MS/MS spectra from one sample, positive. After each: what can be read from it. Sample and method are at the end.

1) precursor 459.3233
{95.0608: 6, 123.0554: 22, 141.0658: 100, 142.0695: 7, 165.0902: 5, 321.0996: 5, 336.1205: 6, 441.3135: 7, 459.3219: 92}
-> Ion formula probably C27H43N2O4+. A better scan would help confirm this. Eluted at 4.3 min.
Peak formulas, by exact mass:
  m/z 459.3219 C27H43N2O4+ precursor
  m/z 141.0658 C6H9N2O2+
  m/z 123.0554 C6H7N2O+
  m/z 95.0608 C5H7N2+

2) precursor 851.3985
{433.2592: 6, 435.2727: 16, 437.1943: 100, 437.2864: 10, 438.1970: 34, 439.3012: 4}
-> Ion formula probably C48H60NaO12+. Eluted at 4.1 min.
Peak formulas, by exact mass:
  m/z 439.3012 C32H39O+
  m/z 437.1943 C24H30NaO6+
  m/z 435.2727 C23H40NaO6+
  m/z 433.2592 C25H37O6+

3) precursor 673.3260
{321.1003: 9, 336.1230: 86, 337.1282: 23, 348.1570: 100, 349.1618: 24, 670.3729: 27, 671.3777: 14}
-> Tentatively O=C(C=CC=CCCC=Cc1ccc2c(c1)OCO2)N1CCCC1 (C20H23NO3, [2M+Na]+). Class: Benzodioxoles. Another ion of the same compound would help confirm this. Eluted at 4.4 min.
Peak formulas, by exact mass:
  m/z 348.1570 C20H23NNaO3+
  m/z 336.1230 C20H18NO4+
  m/z 321.1003 C20H14N2NaO+

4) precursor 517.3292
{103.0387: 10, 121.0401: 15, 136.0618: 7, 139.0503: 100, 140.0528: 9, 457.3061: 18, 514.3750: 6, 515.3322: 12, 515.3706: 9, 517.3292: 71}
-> By mass alone: 139.0503 C6H7N2O2+, 136.0618 C5H6N5+, 103.0387 C4H7O3+. No formula scored well. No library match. Eluted at 4.6 min.

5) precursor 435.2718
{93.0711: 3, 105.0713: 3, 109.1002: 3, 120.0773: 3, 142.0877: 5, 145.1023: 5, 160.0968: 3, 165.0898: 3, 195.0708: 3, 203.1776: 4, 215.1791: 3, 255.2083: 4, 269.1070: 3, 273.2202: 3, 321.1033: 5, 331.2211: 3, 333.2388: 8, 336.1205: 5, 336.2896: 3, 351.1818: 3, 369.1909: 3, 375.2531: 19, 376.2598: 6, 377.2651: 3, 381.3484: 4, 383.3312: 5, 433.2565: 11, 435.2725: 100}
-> Ion formula probably C23H40NaO6+. Eluted at 4.3 min.

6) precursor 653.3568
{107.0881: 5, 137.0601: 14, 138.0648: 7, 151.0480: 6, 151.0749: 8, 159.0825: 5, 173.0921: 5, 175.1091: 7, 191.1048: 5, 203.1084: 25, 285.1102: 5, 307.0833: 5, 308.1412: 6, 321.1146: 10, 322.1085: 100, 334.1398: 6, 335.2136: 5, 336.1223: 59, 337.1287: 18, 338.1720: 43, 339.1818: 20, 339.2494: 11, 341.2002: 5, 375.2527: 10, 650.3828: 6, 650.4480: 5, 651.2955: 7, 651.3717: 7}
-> Tentatively piperettine, O=C(CCCCC=Cc1ccc2c(c1)OCO2)N1CCCCC1 (C19H25NO3, [2M+Na]+). Another ion of the same compound would help confirm this. Eluted at 4.5 min.
Peak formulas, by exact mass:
  m/z 375.2527 C23H35O4+
  m/z 341.2002 C22H26N2Na+
  m/z 339.2494 C15H35N2O6+
  m/z 339.1818 C18H27O6+
  m/z 338.1720 C19H25NNaO3+
  m/z 322.1085 C19H16NO4+
  m/z 321.1146 C23H15NO+•
  m/z 308.1412 C21H19NNa+
  m/z 285.1102 C15H18NaO4+
  m/z 191.1048 C10H16NaO2+
  m/z 175.1091 C10H16NaO+
  m/z 173.0921 C7H13N2O3+
  m/z 151.0749 C9H11O2+
  m/z 151.0480 C5H8N2NaO2+
  m/z 137.0601 C8H9O2+

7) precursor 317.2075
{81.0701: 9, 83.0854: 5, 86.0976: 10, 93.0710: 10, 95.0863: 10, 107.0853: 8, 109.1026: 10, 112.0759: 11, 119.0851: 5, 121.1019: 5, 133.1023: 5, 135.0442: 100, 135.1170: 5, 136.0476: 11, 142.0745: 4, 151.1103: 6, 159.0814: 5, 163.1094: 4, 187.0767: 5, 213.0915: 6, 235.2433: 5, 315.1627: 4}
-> By mass alone: 112.0759 C6H10NO+, 107.0853 C8H11+, 81.0701 C6H9+. No formula scored well. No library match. Eluted at 4.5 min.

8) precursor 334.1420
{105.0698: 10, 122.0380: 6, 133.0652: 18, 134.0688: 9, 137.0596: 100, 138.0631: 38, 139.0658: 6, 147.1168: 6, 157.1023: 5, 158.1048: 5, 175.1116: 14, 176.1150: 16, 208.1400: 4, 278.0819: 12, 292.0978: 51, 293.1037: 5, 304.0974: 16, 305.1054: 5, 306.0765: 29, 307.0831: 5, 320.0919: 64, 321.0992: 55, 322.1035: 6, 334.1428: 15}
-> The ion is C19H21NNaO3+. Another ion of the same compound would help confirm this. Some main peaks are unassigned, so the spectrum may be mixed. Eluted at 4.4 min.

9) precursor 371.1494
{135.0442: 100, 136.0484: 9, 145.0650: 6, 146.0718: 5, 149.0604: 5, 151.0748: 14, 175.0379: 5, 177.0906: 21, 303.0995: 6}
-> Tentatively Kusunokinin, COc1ccc(CC2COC(=O)C2Cc2ccc3c(c2)OCO3)cc1OC (C21H22O6, [M+H]+). Eluted at 3.9 min.
Candidates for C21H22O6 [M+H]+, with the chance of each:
  Kusunokinin, COc1ccc(CC2COC(=O)C2Cc2ccc3c(c2)OCO3)cc1OC: 67%
  COc1ccc(CC2COC(=O)C2Cc2cccc3c2OCO3)cc1OC: 4%
  not listed: 29%
Peak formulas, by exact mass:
  m/z 177.0906 C11H13O2+
  m/z 151.0748 C9H11O2+
  m/z 149.0604 C9H9O2+
  m/z 145.0650 C10H9O+
  m/z 135.0442 C8H7O2+

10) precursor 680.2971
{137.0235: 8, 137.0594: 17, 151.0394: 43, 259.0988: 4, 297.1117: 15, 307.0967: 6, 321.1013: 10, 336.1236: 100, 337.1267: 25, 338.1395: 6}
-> No formula scored well. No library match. Eluted at 3.3 min.

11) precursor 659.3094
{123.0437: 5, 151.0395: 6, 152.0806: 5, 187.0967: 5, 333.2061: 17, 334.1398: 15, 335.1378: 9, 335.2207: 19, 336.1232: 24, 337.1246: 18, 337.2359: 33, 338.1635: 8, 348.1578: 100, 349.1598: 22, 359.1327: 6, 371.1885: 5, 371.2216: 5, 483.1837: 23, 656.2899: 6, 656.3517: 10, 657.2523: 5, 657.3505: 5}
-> No formula scored well. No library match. Eluted at 4.4 min.

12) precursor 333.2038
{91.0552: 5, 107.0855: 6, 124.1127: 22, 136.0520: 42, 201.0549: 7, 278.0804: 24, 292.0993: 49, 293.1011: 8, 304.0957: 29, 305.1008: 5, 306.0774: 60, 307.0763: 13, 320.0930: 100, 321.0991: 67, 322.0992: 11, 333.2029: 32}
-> By mass alone: 124.1127 C8H14N+, 107.0855 C8H11+. No formula scored well. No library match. Eluted at 3.9 min.

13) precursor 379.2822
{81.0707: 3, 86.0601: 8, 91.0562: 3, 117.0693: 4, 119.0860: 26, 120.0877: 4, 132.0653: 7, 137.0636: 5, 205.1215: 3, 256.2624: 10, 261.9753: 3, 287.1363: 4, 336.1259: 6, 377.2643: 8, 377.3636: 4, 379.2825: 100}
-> By mass alone: 132.0653 C5H10NO3+, 119.0860 C9H11+, 86.0601 C4H8NO+. No formula scored well. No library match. Eluted at 4.2 min.

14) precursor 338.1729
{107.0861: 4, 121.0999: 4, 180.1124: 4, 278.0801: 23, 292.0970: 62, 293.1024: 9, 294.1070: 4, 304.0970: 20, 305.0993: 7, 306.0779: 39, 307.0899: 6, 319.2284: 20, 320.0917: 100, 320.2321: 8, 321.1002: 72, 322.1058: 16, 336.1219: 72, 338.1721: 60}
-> The ion is C19H25NNaO3+. Another ion of the same compound would help confirm this. Some main peaks are unassigned, so the spectrum may be mixed. Eluted at 4.5 min.

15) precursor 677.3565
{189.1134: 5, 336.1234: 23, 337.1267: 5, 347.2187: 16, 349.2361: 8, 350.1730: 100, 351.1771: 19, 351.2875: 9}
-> Tentatively Retrofractamide A, CC(C)CNC(=O)C=CC=CCCC=Cc1ccc2c(c1)OCO2 (C20H25NO3, [2M+Na]+). Another ion of the same compound would help confirm this. Eluted at 4.7 min.
Peak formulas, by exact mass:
  m/z 351.2875 C20H40NaO3+
  m/z 350.1730 C20H25NNaO3+
  m/z 349.2361 C19H34NaO4+
  m/z 336.1234 C20H18NO4+
  m/z 189.1134 C9H17O4+

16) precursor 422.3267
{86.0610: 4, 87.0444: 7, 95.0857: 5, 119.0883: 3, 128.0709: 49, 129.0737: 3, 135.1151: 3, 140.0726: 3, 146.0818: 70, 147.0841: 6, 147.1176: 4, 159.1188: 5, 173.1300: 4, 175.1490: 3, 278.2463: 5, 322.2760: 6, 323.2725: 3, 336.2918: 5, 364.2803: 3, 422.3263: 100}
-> Ion formula probably C25H44NO4+. Eluted at 4.1 min.
Peak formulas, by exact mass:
  m/z 422.3263 C25H44NO4+ precursor
  m/z 175.1490 C13H19+
  m/z 147.1176 C11H15+
  m/z 146.0818 C6H12NO3+
  m/z 128.0709 C6H10NO2+
  m/z 95.0857 C7H11+
  m/z 87.0444 C4H7O2+
  m/z 86.0610 C4H8NO+

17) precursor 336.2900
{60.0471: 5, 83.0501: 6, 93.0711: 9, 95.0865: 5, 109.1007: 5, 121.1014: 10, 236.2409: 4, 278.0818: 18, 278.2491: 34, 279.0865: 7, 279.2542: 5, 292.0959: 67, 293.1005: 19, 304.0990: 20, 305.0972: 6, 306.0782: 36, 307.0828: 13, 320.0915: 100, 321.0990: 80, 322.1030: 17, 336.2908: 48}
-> Ion formula probably C21H38NO2+. Some main peaks are unassigned, so the spectrum may be mixed. Eluted at 4.1 min.

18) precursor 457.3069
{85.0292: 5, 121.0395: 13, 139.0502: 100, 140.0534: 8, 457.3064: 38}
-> By mass alone: 139.0502 C6H7N2O2+, 121.0395 C6H5N2O+. No formula scored well. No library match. Eluted at 4.6 min.

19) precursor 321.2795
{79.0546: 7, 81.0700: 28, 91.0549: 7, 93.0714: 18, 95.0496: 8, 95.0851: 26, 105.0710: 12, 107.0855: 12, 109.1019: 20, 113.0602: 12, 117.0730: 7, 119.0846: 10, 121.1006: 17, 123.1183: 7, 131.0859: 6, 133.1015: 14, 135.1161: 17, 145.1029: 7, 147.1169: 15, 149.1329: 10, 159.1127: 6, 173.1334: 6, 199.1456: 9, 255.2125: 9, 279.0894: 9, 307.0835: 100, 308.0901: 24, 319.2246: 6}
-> The ion is C21H37O2+. Eluted at 4.3 min.
Candidates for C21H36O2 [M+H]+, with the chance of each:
  pregnanediol, CC(O)C1CCC2C3CCC4CC(O)CCC4(C)C3CCC12C: 19%
  bolasterone m, CC1CC2CC(O)CCC2(C)C2CCC3(C)C(CCC3(C)O)C12: 4%
  CC1CC2C(CCC3(C)C2CCC3(C)O)C2(C)CCC(O)CC12: 3%
  not listed: 74%
Peak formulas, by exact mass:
  m/z 173.1334 C13H17+
  m/z 149.1329 C11H17+
  m/z 147.1169 C11H15+
  m/z 135.1161 C10H15+
  m/z 133.1015 C10H13+
  m/z 131.0859 C10H11+
  m/z 121.1006 C9H13+
  m/z 113.0602 C6H9O2+
  m/z 109.1019 C8H13+
  m/z 107.0855 C8H11+
  m/z 105.0710 C8H9+
  m/z 95.0851 C7H11+
  m/z 95.0496 C6H7O+
  m/z 91.0549 C7H7+
  m/z 81.0700 C6H9+
  m/z 79.0546 C6H7+
